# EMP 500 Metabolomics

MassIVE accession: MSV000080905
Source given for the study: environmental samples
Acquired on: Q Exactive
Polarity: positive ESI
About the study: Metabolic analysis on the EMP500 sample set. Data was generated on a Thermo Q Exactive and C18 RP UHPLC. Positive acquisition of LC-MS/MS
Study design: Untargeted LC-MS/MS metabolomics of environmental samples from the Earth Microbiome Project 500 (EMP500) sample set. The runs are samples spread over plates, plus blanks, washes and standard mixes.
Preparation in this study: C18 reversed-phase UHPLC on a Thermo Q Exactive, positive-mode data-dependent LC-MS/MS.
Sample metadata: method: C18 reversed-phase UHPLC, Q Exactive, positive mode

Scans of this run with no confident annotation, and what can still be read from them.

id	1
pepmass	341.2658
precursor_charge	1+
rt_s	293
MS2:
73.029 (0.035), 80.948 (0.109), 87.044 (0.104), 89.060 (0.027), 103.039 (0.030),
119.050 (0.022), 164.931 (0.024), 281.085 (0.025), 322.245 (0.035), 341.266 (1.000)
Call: The ion is C18H38NaO4+. This ion alone may not settle the call.

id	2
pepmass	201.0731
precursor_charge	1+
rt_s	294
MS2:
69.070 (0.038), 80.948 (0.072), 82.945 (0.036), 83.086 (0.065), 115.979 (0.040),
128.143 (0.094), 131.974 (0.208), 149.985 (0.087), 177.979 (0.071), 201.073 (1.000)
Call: Reads as inorganic or metal-containing ion.

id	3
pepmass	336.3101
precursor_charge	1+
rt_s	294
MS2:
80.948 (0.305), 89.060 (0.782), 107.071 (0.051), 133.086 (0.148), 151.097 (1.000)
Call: [M+NH4]+ of C18H38O4; probably Triethylene Glycol Monododecyl Ether, CCCCCCCCCCCCOCCOCCOCCO or a near isomer. Likely class: Organooxygen compounds.
Structure candidates for C18H38O4 [M+NH4]+, most likely first: Triethylene Glycol Monododecyl Ether, CCCCCCCCCCCCOCCOCCOCCO, p=78% | 2-[2-(2-dodecan-2-yloxyethoxy)ethoxy]ethanol, CCCCCCCCCCC(C)OCCOCCOCCO, p=5% | 2-[2-(2-dodecan-3-yloxyethoxy)ethoxy]ethanol, CCCCCCCCCC(CC)OCCOCCOCCO, p=4% | none of these, p=13%

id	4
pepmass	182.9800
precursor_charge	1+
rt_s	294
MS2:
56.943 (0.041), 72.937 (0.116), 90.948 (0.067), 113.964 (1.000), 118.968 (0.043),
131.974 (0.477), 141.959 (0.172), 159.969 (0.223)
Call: Reads as inorganic or metal-containing ion.

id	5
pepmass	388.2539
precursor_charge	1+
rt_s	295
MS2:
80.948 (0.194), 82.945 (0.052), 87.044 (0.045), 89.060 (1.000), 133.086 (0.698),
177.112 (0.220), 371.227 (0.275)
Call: [M+NH4]+ of C16H34O9, probably Octaethylene glycol, OCCOCCOCCOCCOCCOCCOCCOCCO. Likely class: Organooxygen compounds.
Structure candidates for C16H34O9 [M+NH4]+, most likely first: Octaethylene glycol, OCCOCCOCCOCCOCCOCCOCCOCCO, p=89% | none of these, p=11%

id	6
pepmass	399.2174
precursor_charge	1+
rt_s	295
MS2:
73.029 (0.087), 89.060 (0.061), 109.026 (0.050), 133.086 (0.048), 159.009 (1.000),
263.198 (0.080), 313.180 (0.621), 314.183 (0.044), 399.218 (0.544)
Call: Ion formula probably C19H36NaO5S+.

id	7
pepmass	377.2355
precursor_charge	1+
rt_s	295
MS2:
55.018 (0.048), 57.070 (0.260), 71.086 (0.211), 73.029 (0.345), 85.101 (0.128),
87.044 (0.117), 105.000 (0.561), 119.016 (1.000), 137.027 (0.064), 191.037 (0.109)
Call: Likely formula C19H36O5S ([M+H]+, ion C19H37O5S+). Likely class: Carboxylic acids and derivatives.

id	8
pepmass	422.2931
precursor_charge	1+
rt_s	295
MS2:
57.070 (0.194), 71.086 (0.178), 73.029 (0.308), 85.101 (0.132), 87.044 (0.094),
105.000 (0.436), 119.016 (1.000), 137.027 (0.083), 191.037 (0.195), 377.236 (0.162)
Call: Likely formula C21H40O5S ([M+NH4]+, ion C21H44NO5S+). Likely class: Carboxylic acids and derivatives.

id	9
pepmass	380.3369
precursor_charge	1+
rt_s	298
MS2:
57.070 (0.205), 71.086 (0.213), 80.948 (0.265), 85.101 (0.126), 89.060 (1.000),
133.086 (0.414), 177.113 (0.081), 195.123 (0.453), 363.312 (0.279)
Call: [M+NH4]+ of C20H42O5; probably 3,6,9,12-Tetraoxatetracosan-1-ol, CCCCCCCCCCCCOCCOCCOCCOCCO or a near isomer. Likely class: Organooxygen compounds.
Structure candidates for C20H42O5 [M+NH4]+, most likely first: 3,6,9,12-Tetraoxatetracosan-1-ol, CCCCCCCCCCCCOCCOCCOCCOCCO, p=78% | 2-[2-[2-[2-(3-methylundecoxy)ethoxy]ethoxy]ethoxy]ethanol, CCCCCCCCC(C)CCOCCOCCOCCOCCO, p=3% | none of these, p=19%

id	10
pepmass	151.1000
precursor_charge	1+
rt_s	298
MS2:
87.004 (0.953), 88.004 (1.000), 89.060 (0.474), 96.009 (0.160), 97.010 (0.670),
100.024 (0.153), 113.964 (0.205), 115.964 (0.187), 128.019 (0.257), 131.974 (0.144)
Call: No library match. No confident formula.

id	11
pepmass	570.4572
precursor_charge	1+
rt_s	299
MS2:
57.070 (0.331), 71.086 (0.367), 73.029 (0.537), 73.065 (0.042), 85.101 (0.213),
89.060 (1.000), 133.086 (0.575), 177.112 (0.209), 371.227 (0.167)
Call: [M+NH4]+ of C29H60O9; a weak lead is CCCCCCCCCCCCCOCCOCCOCCOCCOCCOCCOCCOCCO or something close to it. Likely class: Organooxygen compounds.
Structure candidates for C29H60O9 [M+NH4]+, most likely first: CCCCCCCCCCCCCOCCOCCOCCOCCOCCOCCOCCOCCO, p=54% | CC(C)CCCCCCCCCCOCCOCCOCCOCCOCCOCCOCCOCCO, p=5% | CCCCCCCCCCCC(C)OCCOCCOCCOCCOCCOCCOCCOCCO, p=4% | none of these, p=37%

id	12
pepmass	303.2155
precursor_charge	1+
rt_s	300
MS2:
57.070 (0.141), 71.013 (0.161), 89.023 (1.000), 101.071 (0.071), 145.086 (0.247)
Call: [M+H]+ of C16H30O5; best candidate, uncertain: dibutyl 2-butoxybutanedioate, CCCCOC(=O)CC(OCCCC)C(=O)OCCCC.
Structure candidates for C16H30O5 [M+H]+, most likely first: dibutyl 2-butoxybutanedioate, CCCCOC(=O)CC(OCCCC)C(=O)OCCCC, p=60% | bis(2-methylpropyl) 2-(2-methylpropoxy)butanedioate, CC(C)COC(=O)CC(OCC(C)C)C(=O)OCC(C)C, p=9% | none of these, p=31%

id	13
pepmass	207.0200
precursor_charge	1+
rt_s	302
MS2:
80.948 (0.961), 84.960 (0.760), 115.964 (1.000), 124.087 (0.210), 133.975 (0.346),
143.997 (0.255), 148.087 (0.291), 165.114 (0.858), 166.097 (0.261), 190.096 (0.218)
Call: Reads as inorganic or metal-containing ion. A better scan would help confirm this.

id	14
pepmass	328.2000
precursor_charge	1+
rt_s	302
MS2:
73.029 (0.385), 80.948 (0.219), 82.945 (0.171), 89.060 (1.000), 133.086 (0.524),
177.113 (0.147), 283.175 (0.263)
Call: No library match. No confident formula. Low-mass fragments fit 89.060 C4H9O2+, 73.029 C3H5O2+. Possible markers: 89.060 (polyethylene glycol unit).

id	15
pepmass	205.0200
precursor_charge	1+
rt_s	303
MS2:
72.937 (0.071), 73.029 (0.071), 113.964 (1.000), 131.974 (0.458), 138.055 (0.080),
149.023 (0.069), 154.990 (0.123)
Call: Reads as inorganic or metal-containing ion.

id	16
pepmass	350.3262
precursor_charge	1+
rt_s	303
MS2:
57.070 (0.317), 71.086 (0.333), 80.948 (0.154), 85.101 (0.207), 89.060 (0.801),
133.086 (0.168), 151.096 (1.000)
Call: Peaks explained: 151.096 C6H15O4+, 71.086 C5H11+, 57.070 C4H9+. [M+NH4]+ of C19H40O4; a weak lead is 2-[2-(2-tridecoxyethoxy)ethoxy]ethanol, CCCCCCCCCCCCCOCCOCCOCCO or something close to it. Likely class: Organooxygen compounds.
Structure candidates for C19H40O4 [M+NH4]+, most likely first: 2-[2-(2-tridecoxyethoxy)ethoxy]ethanol, CCCCCCCCCCCCCOCCOCCOCCO, p=57% | 2-[2-[2-(11-methyldodecoxy)ethoxy]ethoxy]ethanol, CC(C)CCCCCCCCCCOCCOCCOCCO, p=7% | none of these, p=36%

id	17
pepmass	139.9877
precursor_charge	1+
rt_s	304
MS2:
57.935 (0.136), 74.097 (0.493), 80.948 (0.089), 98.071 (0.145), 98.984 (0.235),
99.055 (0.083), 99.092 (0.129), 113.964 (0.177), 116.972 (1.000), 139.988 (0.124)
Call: Reads as inorganic or metal-containing ion. A better scan would help confirm this.

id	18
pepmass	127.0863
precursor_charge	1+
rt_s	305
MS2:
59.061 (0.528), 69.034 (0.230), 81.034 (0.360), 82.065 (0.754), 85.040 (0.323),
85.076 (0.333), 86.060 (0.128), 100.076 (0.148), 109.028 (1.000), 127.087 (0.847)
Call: Likely formula C6H10N2O ([M+H]+, ion C6H11N2O+).
Structure candidates for C6H10N2O [M+H]+, most likely first: 2,4-dimethyl-4,5-dihydro-1H-pyrimidin-6-one, CC1=NC(C)CC(=O)N1, p=51% | 2,5-dimethyl-4,5-dihydro-1H-pyrimidin-6-one, CC1=NCC(C)C(=O)N1, p=12% | 2-methyl-1,4,5,6-tetrahydro-1,3-diazepin-7-one, CC1=NCCCC(=O)N1, p=5% | none of these, p=32%

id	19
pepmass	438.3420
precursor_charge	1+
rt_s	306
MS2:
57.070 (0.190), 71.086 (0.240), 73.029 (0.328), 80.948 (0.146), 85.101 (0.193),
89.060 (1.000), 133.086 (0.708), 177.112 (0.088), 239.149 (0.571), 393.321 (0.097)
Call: Likely formula C22H44O7 ([M+NH4]+, ion C22H48NO7+). Likely class: Carboxylic acids and derivatives.

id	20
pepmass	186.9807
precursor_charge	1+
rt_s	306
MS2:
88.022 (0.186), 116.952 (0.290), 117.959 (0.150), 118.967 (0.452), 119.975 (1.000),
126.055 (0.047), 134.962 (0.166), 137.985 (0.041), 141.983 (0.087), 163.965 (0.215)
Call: Reads as inorganic or metal-containing ion.

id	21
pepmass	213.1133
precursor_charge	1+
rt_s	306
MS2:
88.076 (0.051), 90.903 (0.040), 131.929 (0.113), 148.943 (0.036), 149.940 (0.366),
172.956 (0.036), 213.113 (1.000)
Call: Reads as inorganic or metal-containing ion.

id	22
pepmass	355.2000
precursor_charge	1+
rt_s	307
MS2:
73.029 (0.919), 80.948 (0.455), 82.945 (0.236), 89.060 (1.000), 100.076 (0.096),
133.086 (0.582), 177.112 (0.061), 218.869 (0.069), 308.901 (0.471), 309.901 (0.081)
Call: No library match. No confident formula. Low-mass fragments fit 89.060 C4H9O2+, 73.029 C3H5O2+. Possible markers: 89.060 (polyethylene glycol unit).

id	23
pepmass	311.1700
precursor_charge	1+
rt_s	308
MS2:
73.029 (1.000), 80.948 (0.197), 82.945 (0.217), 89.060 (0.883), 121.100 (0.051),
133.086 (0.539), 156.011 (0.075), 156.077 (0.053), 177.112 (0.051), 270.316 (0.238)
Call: [M+H]+ of C13H26O8; a weak lead is O=COCCOCCOCCOCCOCCOCCO or something close to it.
Structure candidates for C13H26O8 [M+H]+, most likely first: O=COCCOCCOCCOCCOCCOCCO, p=45% | none of these, p=55%

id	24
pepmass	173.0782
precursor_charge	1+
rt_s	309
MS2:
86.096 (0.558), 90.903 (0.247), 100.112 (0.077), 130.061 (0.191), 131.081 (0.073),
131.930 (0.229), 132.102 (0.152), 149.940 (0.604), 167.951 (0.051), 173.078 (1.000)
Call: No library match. No confident formula. Low-mass fragments fit 131.081 C5H11N2O2+.

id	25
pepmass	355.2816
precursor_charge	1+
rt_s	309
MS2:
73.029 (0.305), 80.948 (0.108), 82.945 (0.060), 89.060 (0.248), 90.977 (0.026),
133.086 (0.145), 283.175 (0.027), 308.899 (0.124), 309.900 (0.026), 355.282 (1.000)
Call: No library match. Formula candidates: C19H40NaO4+ 0.09. Low-mass fragments fit 89.060 C4H9O2+, 73.029 C3H5O2+. Possible markers: 89.060 (polyethylene glycol unit).

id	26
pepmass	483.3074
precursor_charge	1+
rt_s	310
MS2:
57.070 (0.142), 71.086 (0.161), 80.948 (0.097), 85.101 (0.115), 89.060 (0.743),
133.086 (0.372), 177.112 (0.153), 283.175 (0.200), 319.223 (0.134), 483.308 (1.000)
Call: Ion formula probably C28H44NaO5+. This ion alone may not settle the call.

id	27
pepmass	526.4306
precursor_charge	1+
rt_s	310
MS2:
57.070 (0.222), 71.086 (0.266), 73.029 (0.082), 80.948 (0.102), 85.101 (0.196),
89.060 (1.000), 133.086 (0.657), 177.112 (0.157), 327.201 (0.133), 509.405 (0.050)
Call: Assigned ions: 509.405 C27H57O8+, 327.201 C14H31O8+, 85.101 C6H13+, 73.029 C3H5O2+, 71.086 C5H11+, 57.070 C4H9+. [M+NH4]+ of C27H56O8; probably CCCCCCCCCCCCCOCCOCCOCCOCCOCCOCCOCCO or a near isomer. Likely class: Organooxygen compounds.
Structure candidates for C27H56O8 [M+NH4]+, most likely first: CCCCCCCCCCCCCOCCOCCOCCOCCOCCOCCOCCO, p=70% | CC(C)CCCCCCCCCCOCCOCCOCCOCCOCCOCCOCCO, p=4% | none of these, p=26%

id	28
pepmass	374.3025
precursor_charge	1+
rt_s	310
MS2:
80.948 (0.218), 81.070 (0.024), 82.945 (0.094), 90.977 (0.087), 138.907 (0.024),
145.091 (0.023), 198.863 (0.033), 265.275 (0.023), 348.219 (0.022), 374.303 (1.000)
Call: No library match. No confident formula. Low-mass fragments fit 81.070 C6H9+.

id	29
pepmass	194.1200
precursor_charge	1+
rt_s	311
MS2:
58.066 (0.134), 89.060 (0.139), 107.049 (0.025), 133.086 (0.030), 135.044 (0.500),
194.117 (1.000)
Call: Assigned ions: 135.044 C8H7O2+, 107.049 C7H7O+, 58.066 C3H8N+. Likely formula C11H15NO2 ([M+H]+, ion C11H16NO2+).
Structure candidates for C11H15NO2 [M+H]+, most likely first: Butyl 4-aminobenzoate, CCCCOC(=O)c1ccc(N)cc1, p=20% | pentyl pyridine-4-carboxylate, CCCCCOC(=O)c1ccncc1, p=4% | none of these, p=76%

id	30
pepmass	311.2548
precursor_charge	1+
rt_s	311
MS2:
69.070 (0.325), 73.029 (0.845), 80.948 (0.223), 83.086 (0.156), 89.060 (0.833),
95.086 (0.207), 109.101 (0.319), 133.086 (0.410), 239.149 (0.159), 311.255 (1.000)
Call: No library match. No confident formula. Low-mass fragments fit 109.101 C8H13+, 95.086 C7H11+, 89.060 C4H9O2+, 73.029 C3H5O2+, 69.070 C5H9+. Possible markers: 89.060 (polyethylene glycol unit).

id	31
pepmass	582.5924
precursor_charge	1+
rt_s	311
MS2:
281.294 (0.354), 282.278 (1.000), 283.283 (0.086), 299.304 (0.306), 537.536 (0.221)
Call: Assigned ions: 282.278 C18H36NO+, 281.294 C18H37N2+. [M+NH4]+ of C36H72N2O2; a weak lead is N-[2-(hexadecanoylamino)ethyl]octadecanamide, CCCCCCCCCCCCCCCCCC(=O)NCCNC(=O)CCCCCCCCCCCCCCC or something close to it.
Structure candidates for C36H72N2O2 [M+NH4]+, most likely first: N-[2-(hexadecanoylamino)ethyl]octadecanamide, CCCCCCCCCCCCCCCCCC(=O)NCCNC(=O)CCCCCCCCCCCCCCC, p=52% | none of these, p=48%

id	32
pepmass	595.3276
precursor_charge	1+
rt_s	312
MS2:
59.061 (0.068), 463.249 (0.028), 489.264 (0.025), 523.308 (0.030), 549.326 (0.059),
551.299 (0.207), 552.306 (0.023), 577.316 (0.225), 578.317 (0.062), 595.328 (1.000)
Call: Likely formula C36H42N4O4 ([M+H]+, ion C36H43N4O4+). Likely class: Tetrapyrroles and derivatives.
Structure candidates for C36H42N4O4 [M+H]+, most likely first: CCCC1=C(C)c2cc3[nH]c(c(C)c4nc(c5c6[nH]c(cc1n2)c(CC)c6C(O)=C5)C(CCC(=O)O)C4C)c(C)c3C(C)O, p=7% | CCC1=C(C)c2cc3[nH]c(c(C)c4nc(c5c6[nH]c(cc1n2)c(CC)c6C(=O)C5)C(CCC(=O)OC)C4C)c(C)c3C(C)O, p=3% | none of these, p=90%

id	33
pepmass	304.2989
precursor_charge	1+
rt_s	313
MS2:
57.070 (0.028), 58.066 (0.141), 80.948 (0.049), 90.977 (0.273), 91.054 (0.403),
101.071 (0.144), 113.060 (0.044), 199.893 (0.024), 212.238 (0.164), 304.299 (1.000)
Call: [M]+ of C21H38N; probably Benzododecinium, CCCCCCCCCCCC[N+](C)(C)Cc1ccccc1 or a near isomer. Likely class: Benzene and substituted derivatives.
Structure candidates for C21H38N [M]+, most likely first: Benzododecinium, CCCCCCCCCCCC[N+](C)(C)Cc1ccccc1, p=72% | none of these, p=28%

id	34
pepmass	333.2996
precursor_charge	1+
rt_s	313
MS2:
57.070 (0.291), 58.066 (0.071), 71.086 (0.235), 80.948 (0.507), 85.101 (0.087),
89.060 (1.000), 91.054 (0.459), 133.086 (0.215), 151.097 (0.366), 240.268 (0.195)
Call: [M+H]+ of C19H40O4; a weak lead is 2-[2-(2-tridecoxyethoxy)ethoxy]ethanol, CCCCCCCCCCCCCOCCOCCOCCO or something close to it. Likely class: Organooxygen compounds.
Structure candidates for C19H40O4 [M+H]+, most likely first: 2-[2-(2-tridecoxyethoxy)ethoxy]ethanol, CCCCCCCCCCCCCOCCOCCOCCO, p=54% | 2-[2-[2-(11-methyldodecoxy)ethoxy]ethoxy]ethanol, CC(C)CCCCCCCCCCOCCOCCOCCO, p=6% | none of these, p=40%
